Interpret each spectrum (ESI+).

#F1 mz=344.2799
309.244|8 / 295.227|100 [C18H31O3+] / 277.217|39 [C18H29O2+] / 169.123|9 [C10H17O2+] / 164.080|9 / 163.075|6 [C10H11O2+] / 141.128|11 [C9H17O+] / 135.117|8 [C10H15+] / 121.101|6 [C9H13+] / 109.101|9 [C8H13+] / 107.086|5 [C8H11+] / 106.037|5 / 105.034|11 [C7H5O+] / 99.080|8 [C6H11O+] / 95.086|11 [C7H11+] / 93.070|5 [C7H9+] / 83.086|5 [C6H11+] / 81.070|10 [C6H9+]
ID: Tentatively methyl 7,12-dioxooctadecanoate, CCCCCCC(=O)CCCCC(=O)CCCCCC(=O)OC or a related isomer (C19H34O4, [M+NH4]+). Retention time: 633 s.

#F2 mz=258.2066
241.181|12 / 241.144|11 / 227.128|100 / 223.170|57 [C14H23O2+] / 217.163|10 / 205.159|17 [C14H21O+] / 177.164|23 [C13H21+] / 176.152|17 / 163.149|10 [C12H19+] / 163.112|35 [C11H15O+] / 145.102|17 [C11H13+] / 135.117|21 [C10H15+] / 121.102|14 [C9H13+] / 119.086|14 [C9H11+] / 109.101|12 [C8H13+] / 107.086|19 [C8H11+] / 95.086|25 [C7H11+] / 93.070|11 [C7H9+]
ID: Ion C14H28NO3+, likely [M+NH4]+ of C14H24O3; structure open. Retention time: 517 s.

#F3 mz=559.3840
321.243|3 / 277.217|36 [C18H29O2+] / 233.190|30 [C16H25O+] / 209.117|7 [C12H17O3+] / 177.113|13 [C8H17O4+] / 165.091|23 [C10H13O2+] / 163.112|3 / 149.097|6 [C10H13O+] / 147.081|15 [C10H11O+] / 135.080|4 / 133.086|59 [C6H13O3+] / 131.071|4 / 121.065|37 [C8H9O+] / 119.086|3 / 107.070|4 [C4H11O3+] / 93.070|5 [C7H9+] / 89.060|100 [C4H9O2+] / 87.044|15 [C4H7O2+]
ID: [M+H]+ of C30H54O9; best candidate, uncertain: Anapoe-X-114, CC(C)(C)CC(C)(C)c1ccc(OCCOCCOCCOCCOCCOCCOCCOCCO)cc1. Class: Benzene and substituted derivatives. Retention time: 625 s.
Chance of each structure for C30H54O9 [M+H]+: Anapoe-X-114, CC(C)(C)CC(C)(C)c1ccc(OCCOCCOCCOCCOCCOCCOCCOCCO)cc1: 69% | something else: 31%

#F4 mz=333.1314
333.131|100 [C16H22NaO6+ (precursor)] / 315.196|7 / 315.159|7 / 297.185|4 / 297.149|3 / 287.202|4 / 287.164|6 / 269.191|4 / 269.154|4 / 243.101|4 [C15H15O3+] / 227.144|4 / 185.133|4 [C14H17+] / 171.117|4 [C13H15+] / 159.117|4 [C12H15+] / 149.096|3 [C10H13O+] / 121.102|3 [C9H13+] / 107.086|4 [C8H11+] / 95.086|3 [C7H11+]
ID: Ion formula probably C16H22NaO6+. Retention time: 504 s.

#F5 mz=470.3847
470.385|66 [C27H52NO5+ (precursor)] / 278.212|75 / 228.196|27 [C13H26NO2+] / 226.182|36 / 212.201|52 [C13H26NO+] / 211.169|20 [C13H23O2+] / 210.185|68 [C13H24NO+] / 193.159|100 [C13H21O+] / 175.148|22 [C13H19+] / 142.159|69 / 121.101|26 [C9H13+] / 109.101|38 [C8H13+] / 109.065|50 [C7H9O+] / 97.101|24 [C7H13+] / 95.086|65 [C7H11+] / 83.086|27 [C6H11+] / 83.049|40 [C5H7O+] / 81.070|38 [C6H9+]
ID: The ion is C27H52NO5+. This scan alone may not settle the call. Retention time: 683 s.

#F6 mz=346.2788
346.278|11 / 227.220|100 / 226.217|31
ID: Ion formula probably C18H37N2O4+. The selected precursor is its M+1 isotope peak. Retention time: 502 s.

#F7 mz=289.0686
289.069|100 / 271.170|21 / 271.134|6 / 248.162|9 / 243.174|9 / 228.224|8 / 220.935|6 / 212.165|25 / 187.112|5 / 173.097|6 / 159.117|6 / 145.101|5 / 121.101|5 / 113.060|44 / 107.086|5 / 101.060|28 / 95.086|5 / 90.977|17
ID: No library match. No confident formula. Low-mass fragments fit 121.101 C9H13+, 113.060 C6H9O2+, 107.086 C8H11+, 101.060 C5H9O2+, 95.086 C7H11+. Retention time: 501 s.

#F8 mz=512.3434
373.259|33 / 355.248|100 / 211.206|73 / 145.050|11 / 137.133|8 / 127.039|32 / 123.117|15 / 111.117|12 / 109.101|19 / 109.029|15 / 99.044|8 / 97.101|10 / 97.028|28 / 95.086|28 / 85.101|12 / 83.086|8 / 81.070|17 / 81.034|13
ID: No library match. No confident formula. Low-mass fragments fit 145.050 C6H9O4+, 137.133 C10H17+, 127.039 C6H7O3+, 123.117 C9H15+, 111.117 C8H15+, 109.101 C8H13+, 109.029 C6H5O2+, 99.044 C5H7O2+, 97.101 C7H13+, 97.028 C5H5O2+, 95.086 C7H11+, 85.101 C6H13+, 83.086 C6H11+, 81.070 C6H9+, 81.034 C5H5O+. Retention time: 592 s.

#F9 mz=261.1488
261.149|100 [C16H21O3+ (precursor)] / 243.211|41 / 215.143|14 [C15H19O+] / 203.180|11 / 187.148|16 [C14H19+] / 173.133|17 [C13H17+] / 159.117|10 [C12H15+] / 149.133|10 [C11H17+] / 147.117|13 [C11H15+] / 145.101|11 [C11H13+] / 135.117|13 [C10H15+] / 133.101|10 [C10H13+] / 121.101|18 [C9H13+] / 109.101|12 [C8H13+] / 107.086|12 [C8H11+] / 95.086|16 [C7H11+] / 93.070|10 [C7H9+] / 81.070|14 [C6H9+]
ID: The ion is C16H21O3+. Retention time: 636 s.

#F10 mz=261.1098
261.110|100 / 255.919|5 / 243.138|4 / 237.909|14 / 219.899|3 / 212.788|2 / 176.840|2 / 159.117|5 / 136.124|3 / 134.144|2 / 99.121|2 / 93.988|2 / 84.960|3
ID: Reads as inorganic or metal-containing ion. This scan alone may not settle the call. Retention time: 896 s.

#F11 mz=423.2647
406.238|7 [C26H32NO3+] / 240.233|9 / 219.175|100 [C15H23O+ from *Cc1cc(C(C)(C)C)c(O)c(C(C)(C)C)c1] / 205.098|17 [C11H13N2O2+ from *NC(Cc1c[nH]c2ccccc12)C(=O)O] / 203.143|5 [C14H19O+] / 200.071|3 / 188.071|27 [C11H10NO2+ from *C(Cc1c[nH]c2ccccc12)C(=O)O] / 146.060|3 / 144.081|3 / 130.065|8 [C9H8N+ indolylmethyl (quinolinium)]
ID: Likely CC(C)(C)c1cc(CNC(Cc2c[nH]c3ccccc23)C(=O)O)cc(C(C)(C)C)c1O (C26H34N2O3, [M+H]+). Class: Carboxylic acids and derivatives. Retention time: 507 s.
Chance of each structure for C26H34N2O3 [M+H]+: CC(C)(C)c1cc(CNC(Cc2c[nH]c3ccccc23)C(=O)O)cc(C(C)(C)C)c1O: 72% | something else: 28%

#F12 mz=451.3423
395.279|8 [C23H39O5+] / 293.175|16 [C17H25O4+] / 237.113|100 [C13H17O4+] / 219.103|3 / 209.118|91 [C12H17O3+] / 191.107|7 [C12H15O2+] / 181.050|5 [C9H9O4+] / 163.111|3 / 153.055|9 [C8H9O3+] / 133.101|4 / 133.086|4 / 111.044|3 / 109.101|3 / 107.086|3 / 95.086|5 [C7H11+] / 89.060|4 / 83.086|3 / 81.070|4 [C6H9+]
ID: Ion formula probably C27H47O5+. The call may need more than this one scan. Retention time: 695 s.

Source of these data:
Source given for the study: environmental samples
Mass spectrometer: Q Exactive
Extract: solid phase extraction (PPL), methanol
Method: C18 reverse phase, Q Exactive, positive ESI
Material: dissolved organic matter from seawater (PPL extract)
Dataset: Lab ETNP 2017 and 2018
Keywords: DOM, marine metabolomes
MassIVE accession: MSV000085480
